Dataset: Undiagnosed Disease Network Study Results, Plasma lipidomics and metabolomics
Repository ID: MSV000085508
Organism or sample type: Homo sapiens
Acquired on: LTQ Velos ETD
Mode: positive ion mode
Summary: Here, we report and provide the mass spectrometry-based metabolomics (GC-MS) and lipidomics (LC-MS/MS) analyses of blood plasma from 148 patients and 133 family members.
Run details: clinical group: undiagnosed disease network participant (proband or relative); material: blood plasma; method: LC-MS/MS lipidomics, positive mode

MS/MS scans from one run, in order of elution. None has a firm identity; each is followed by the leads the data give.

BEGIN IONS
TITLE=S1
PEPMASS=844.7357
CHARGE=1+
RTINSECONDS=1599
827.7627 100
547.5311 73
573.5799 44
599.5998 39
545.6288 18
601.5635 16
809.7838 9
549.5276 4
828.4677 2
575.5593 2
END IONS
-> Ion formula probably C53H98NO6+.

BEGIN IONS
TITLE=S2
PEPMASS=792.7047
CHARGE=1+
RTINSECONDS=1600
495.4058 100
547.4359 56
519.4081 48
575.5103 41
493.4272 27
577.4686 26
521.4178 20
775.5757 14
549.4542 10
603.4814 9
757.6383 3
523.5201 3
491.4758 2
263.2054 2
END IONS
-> Composition C49H94NO6+; not identified further. This scan alone may not settle the call.

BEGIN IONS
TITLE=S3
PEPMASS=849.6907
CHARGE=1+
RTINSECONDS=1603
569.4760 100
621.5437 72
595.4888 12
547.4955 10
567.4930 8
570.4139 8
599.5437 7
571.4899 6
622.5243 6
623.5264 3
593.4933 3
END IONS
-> Ion formula probably C53H94NaO6+.
Peaks:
567.4930 C33H68NaO5+
569.4760 C34H65O6+
571.4899 C34H67O6+
595.4888 C34H68NaO6+

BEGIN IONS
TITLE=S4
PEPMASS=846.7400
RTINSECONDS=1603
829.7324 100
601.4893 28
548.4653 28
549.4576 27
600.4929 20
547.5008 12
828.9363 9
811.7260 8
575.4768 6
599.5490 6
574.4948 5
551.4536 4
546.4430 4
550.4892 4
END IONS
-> Ion formula probably C53H98NO6+. The selected precursor is its M+2 isotope peak.

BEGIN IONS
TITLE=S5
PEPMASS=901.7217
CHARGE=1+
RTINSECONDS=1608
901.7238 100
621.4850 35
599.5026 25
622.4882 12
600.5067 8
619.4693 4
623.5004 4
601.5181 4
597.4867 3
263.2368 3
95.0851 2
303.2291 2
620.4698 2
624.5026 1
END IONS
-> Ion formula probably C57H98NaO6+.
Peaks:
95.0851 C7H11+
263.2368 C18H31O+
303.2291 C18H32NaO2+
597.4867 C39H65O4+
599.5026 C39H67O4+
601.5181 C39H69O4+
901.7238 C57H98NaO6+ precursor

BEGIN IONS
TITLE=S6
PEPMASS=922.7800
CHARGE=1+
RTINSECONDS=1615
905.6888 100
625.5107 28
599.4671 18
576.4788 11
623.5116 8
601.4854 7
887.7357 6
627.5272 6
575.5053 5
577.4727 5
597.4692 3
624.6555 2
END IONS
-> Composition C59H104NO6+; not identified further. This scan alone may not settle the call. Some main peaks are unassigned, so the spectrum may be mixed.

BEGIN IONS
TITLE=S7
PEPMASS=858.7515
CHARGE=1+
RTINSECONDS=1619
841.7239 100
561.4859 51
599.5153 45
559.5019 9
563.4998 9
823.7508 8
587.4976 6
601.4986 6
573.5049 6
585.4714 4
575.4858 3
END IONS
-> Ion formula probably C54H100NO6+.
Peaks:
561.4859 C36H65O4+
563.4998 C36H67O4+
841.7239 C54H97O6+

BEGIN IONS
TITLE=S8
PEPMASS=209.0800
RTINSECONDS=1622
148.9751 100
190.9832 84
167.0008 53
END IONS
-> Ion formula probably C11H13O4+. Some main peaks are unassigned, so the spectrum may be mixed.

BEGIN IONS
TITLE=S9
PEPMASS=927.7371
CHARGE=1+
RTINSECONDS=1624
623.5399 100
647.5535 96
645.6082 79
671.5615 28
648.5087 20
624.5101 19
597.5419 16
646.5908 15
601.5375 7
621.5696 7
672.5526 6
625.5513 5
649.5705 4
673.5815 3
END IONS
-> Composition C59H100NaO6+; not identified further. This scan alone may not settle the call.

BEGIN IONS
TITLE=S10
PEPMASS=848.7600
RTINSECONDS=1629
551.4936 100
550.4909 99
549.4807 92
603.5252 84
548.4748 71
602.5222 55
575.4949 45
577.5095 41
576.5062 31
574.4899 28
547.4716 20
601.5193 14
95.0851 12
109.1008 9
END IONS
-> Ion formula probably C53H100NO6+. The selected precursor is its M+2 isotope peak.

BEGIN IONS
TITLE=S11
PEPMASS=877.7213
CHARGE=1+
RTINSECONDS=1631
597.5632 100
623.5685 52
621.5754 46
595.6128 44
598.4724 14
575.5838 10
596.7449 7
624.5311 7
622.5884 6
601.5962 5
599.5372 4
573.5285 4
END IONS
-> Composition C55H98NaO6+; not identified further. This scan alone may not settle the call.

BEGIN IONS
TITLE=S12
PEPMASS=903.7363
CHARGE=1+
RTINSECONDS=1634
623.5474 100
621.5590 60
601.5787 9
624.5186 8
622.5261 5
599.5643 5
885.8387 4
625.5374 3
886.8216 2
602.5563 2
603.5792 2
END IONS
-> Composition C57H100NaO6+; not identified further. This scan alone may not settle the call.

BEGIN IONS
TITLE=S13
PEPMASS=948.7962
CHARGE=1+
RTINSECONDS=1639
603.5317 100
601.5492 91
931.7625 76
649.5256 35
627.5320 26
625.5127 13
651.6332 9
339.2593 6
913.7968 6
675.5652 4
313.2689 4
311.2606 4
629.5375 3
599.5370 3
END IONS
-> Composition C61H106NO6+; not identified further. This scan alone may not settle the call.

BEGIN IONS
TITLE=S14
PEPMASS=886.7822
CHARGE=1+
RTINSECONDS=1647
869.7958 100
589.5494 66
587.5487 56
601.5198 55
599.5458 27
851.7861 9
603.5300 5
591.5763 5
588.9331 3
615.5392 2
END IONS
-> Ion formula probably C56H104NO6+. This scan alone may not settle the call. Some main peaks are unassigned, so the spectrum may be mixed.

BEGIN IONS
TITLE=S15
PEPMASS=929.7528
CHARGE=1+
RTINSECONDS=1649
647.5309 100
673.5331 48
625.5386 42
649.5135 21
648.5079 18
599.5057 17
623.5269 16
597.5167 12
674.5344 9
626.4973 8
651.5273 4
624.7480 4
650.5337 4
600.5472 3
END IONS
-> Composition C59H102NaO6+; not identified further. This scan alone may not settle the call.

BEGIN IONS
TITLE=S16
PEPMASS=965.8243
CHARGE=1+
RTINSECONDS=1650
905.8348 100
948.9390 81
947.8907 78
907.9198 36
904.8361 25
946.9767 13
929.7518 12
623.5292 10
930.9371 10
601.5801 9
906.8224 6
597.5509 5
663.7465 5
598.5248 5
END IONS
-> Ion formula probably C61H109N2O6+. Another ion of the same compound would help confirm this.

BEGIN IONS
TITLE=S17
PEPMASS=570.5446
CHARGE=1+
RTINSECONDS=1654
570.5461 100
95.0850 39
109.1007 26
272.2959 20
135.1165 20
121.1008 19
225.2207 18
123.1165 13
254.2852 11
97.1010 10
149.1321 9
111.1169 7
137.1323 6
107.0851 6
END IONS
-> Ion formula probably C35H72NO4+. This scan alone may not settle the call. (p = 0.67).
Peaks:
95.0850 C7H11+
97.1010 C7H13+
107.0851 C8H11+
109.1007 C8H13+
111.1169 C8H15+
121.1008 C9H13+
123.1165 C9H15+
135.1165 C10H15+
137.1323 C10H17+
149.1321 C11H17+
225.2207 C15H29O+
570.5461 C35H72NO4+ precursor

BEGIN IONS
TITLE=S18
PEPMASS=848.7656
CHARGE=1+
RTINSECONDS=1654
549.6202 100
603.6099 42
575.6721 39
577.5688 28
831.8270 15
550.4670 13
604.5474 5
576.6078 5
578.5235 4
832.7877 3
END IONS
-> Composition C53H102NO6+; not identified further. This scan alone may not settle the call.

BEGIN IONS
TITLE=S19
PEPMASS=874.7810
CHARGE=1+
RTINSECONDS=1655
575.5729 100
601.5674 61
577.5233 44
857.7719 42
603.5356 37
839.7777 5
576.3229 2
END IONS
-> Ion C55H104NO6+, likely [M+NH4]+ of C55H100O6; structure open.

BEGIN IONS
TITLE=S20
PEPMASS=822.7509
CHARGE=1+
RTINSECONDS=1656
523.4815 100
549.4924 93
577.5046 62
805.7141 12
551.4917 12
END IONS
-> Composition C51H100NO6+; not identified further.

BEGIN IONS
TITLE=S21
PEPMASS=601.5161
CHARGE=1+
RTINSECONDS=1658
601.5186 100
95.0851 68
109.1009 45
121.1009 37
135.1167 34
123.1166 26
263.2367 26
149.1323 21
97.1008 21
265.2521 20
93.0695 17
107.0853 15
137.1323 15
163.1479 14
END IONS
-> Ion formula probably C39H69O4+. (p = 0.85).
Peaks:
93.0695 C7H9+
95.0851 C7H11+
97.1008 C7H13+
107.0853 C8H11+
109.1009 C8H13+
121.1009 C9H13+
123.1166 C9H15+
135.1167 C10H15+
137.1323 C10H17+
149.1323 C11H17+
163.1479 C12H19+
263.2367 C18H31O+
265.2521 C18H33O+
601.5186 C39H69O4+ precursor

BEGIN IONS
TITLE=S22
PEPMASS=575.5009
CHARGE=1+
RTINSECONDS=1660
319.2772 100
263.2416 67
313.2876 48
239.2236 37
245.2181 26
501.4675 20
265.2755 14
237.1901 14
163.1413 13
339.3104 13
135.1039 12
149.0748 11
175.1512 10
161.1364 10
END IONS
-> Ion formula probably C37H67O4+. Some main peaks are unassigned, so the spectrum may be mixed.

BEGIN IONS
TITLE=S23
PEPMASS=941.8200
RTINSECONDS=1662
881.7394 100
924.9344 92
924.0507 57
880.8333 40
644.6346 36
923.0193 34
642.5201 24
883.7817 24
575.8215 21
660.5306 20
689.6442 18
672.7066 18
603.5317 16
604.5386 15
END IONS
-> Ion formula probably C59H109N2O6+. Another ion of the same compound would help confirm this.

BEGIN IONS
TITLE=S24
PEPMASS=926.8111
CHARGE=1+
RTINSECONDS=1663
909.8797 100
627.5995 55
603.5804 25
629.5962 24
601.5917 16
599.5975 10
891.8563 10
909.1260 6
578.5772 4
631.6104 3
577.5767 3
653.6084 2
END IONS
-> Composition C59H108NO6+; not identified further. This scan alone may not settle the call.

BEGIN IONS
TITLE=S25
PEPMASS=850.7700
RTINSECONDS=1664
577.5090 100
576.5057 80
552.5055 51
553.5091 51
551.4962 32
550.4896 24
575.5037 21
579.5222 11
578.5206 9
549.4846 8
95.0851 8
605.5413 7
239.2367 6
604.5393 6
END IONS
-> Ion formula probably C53H102NO6+. The selected precursor is its M+2 isotope peak.

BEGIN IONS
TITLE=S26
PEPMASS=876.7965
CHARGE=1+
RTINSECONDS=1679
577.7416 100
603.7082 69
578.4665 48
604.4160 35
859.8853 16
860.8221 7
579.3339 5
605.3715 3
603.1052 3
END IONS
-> Ion formula probably C55H106NO6+.

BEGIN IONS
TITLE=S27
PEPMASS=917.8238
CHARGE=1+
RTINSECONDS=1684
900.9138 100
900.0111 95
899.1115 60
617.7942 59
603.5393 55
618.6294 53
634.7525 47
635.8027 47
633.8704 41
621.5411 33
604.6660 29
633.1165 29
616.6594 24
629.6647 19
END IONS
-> Ion formula probably C57H109N2O6+. This scan alone may not settle the call.

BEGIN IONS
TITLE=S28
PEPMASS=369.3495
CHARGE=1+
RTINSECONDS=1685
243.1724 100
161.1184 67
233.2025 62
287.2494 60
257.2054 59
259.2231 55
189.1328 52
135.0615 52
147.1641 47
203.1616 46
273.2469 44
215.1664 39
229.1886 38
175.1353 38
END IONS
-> Ion formula probably C27H45+. This scan alone may not settle the call. Some main peaks are unassigned, so the spectrum may be mixed.

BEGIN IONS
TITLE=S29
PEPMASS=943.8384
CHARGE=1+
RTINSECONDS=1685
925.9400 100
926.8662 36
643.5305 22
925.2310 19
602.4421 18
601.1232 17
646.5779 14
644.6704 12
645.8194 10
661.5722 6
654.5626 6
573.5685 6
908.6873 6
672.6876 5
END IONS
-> Ion formula probably C59H111N2O6+. Another ion of the same compound would help confirm this. Some main peaks are unassigned, so the spectrum may be mixed.
